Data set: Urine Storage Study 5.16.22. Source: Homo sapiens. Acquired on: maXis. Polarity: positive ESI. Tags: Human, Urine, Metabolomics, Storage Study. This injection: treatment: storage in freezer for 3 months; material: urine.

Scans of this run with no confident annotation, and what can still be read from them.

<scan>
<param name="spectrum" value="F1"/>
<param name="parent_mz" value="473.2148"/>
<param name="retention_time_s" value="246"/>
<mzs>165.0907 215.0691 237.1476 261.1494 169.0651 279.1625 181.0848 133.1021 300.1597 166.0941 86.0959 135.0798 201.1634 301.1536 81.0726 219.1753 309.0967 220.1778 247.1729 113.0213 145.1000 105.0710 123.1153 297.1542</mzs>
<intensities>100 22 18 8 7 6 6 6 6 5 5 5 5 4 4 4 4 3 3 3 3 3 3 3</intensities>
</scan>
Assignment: By mass alone: 165.0907 C10H13O2+, 86.0959 C5H12N+. Formula: undetermined. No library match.

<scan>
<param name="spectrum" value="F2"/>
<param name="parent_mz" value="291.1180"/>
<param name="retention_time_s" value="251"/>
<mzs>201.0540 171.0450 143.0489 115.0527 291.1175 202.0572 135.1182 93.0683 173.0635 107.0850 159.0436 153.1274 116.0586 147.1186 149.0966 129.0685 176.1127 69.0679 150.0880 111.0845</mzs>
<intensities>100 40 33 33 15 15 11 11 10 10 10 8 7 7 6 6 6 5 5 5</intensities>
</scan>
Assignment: By mass alone: 107.0850 C8H11+. Formula: undetermined. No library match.

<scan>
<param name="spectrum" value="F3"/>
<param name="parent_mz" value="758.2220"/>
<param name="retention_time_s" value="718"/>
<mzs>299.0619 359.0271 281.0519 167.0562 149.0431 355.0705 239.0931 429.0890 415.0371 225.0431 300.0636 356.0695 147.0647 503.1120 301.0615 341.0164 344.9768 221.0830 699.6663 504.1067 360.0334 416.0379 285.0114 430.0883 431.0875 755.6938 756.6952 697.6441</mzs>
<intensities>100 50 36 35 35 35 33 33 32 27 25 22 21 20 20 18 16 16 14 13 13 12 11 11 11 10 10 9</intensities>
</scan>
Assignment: By mass alone: 167.0562 C6H7N4O2+, 147.0647 C6H11O4+. Formula: undetermined. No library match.
